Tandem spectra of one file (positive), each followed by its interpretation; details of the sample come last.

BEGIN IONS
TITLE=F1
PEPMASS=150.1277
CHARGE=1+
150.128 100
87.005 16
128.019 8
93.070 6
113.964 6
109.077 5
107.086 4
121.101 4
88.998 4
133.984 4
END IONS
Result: Tentative composition C10H16N+. RT 397 s.

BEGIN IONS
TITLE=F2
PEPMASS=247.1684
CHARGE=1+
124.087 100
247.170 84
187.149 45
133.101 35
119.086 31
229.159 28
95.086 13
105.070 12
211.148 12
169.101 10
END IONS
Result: Tentative composition C16H23O2+. RT 343 s.
Assigned peaks: 95.086 C7H11+; 105.070 C8H9+; 119.086 C9H11+; 133.101 C10H13+; 169.101 C13H13+; 187.149 C14H19+; 211.148 C16H19+; 229.159 C16H21O+; 247.170 C16H23O2+ (precursor)

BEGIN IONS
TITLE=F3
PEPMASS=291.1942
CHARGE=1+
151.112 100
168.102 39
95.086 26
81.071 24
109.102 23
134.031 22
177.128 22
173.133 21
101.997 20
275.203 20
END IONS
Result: The ion is C18H27O3+. This scan alone may not settle the call. RT 363 s.
Assigned peaks: 81.071 C6H9+; 95.086 C7H11+; 109.102 C8H13+; 151.112 C10H15O+; 173.133 C13H17+; 177.128 C12H17O+

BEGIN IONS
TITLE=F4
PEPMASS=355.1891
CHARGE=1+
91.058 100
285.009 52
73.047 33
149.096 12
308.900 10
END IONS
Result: Reads as siloxane background ion. RT 405 s.

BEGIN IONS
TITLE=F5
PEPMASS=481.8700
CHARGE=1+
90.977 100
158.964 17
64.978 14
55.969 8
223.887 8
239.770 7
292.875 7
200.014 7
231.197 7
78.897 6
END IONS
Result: Reads as inorganic or metal-containing ion. RT 707 s.

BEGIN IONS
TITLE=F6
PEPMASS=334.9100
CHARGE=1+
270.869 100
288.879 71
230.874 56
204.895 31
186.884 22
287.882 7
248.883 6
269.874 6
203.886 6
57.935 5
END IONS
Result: Reads as inorganic or metal-containing ion. RT 715 s.

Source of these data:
Sample origin: Rattus norvegicus
MS platform: Q Exactive
Preparation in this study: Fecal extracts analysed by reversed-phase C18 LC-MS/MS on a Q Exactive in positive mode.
Treatment: prebiotic diet
Material: feces
Setting: normal light-dark cycle
Data set: ONR Primary - Rat - fecal
Keywords: ONR, Stool, metabolomics, sleep, GNPS
